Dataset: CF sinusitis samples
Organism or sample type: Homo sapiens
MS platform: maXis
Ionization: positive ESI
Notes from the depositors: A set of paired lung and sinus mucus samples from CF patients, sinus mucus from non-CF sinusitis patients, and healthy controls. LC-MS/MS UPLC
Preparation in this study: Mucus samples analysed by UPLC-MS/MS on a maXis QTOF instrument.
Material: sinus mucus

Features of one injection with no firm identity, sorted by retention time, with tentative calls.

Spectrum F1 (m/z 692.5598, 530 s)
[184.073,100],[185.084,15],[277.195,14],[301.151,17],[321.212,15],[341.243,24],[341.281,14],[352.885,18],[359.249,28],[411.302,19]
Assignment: Best ion formula, uncertain: C38H79NO7P+. This scan alone may not settle the call.

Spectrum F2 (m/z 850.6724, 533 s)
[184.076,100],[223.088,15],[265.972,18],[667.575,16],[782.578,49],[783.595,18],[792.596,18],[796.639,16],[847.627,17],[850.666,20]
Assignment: Best ion formula, uncertain: C50H93NO7P+. This scan alone may not settle the call.

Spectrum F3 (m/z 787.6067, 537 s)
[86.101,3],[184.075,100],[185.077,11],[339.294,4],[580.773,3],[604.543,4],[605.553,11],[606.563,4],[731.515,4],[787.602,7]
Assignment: Best ion formula, uncertain: C44H85NO8P+. The selected precursor is its M+1 isotope peak. (p = 0.86)

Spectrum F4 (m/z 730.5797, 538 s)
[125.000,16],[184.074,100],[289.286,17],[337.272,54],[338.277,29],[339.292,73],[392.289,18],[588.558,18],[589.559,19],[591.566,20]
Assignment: Best ion formula, uncertain: C41H81NO7P+.

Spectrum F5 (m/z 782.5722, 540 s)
[146.982,14] (C2H5NaO4P+),[184.074,100],[226.959,15],[578.531,10],[599.504,11],[626.772,10],[723.496,12] (C39H73NaO8P+ loss of C3H9N),[725.519,9],[780.547,14],[782.565,33] (C42H82NNaO8P+ (precursor))
Assignment: Best ion formula, uncertain: C42H82NNaO8P+. Class: Glycerophospholipids. (p = 0.85)

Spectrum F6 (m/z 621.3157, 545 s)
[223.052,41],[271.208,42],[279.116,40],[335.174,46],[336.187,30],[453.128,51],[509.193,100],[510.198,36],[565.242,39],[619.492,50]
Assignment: The ion is C33H51O7P2+. This scan alone may not settle the call.

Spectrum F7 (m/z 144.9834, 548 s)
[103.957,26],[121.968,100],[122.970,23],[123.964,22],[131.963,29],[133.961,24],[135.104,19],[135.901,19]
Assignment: Reads as inorganic or metal-containing ion. This scan alone may not settle the call. (p = 0.77)

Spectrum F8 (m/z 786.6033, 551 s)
[184.075,100] (C5H15NO4P+),[185.076,9],[339.299,7],[410.229,5],[534.848,5],[603.541,15],[605.555,18] (C39H73O4+ loss of C5H12NO4P),[724.501,6],[784.587,9],[786.607,6] (C44H85NO8P+ (precursor))
Assignment: Best ion formula, uncertain: C44H85NO8P+. (p = 0.90)
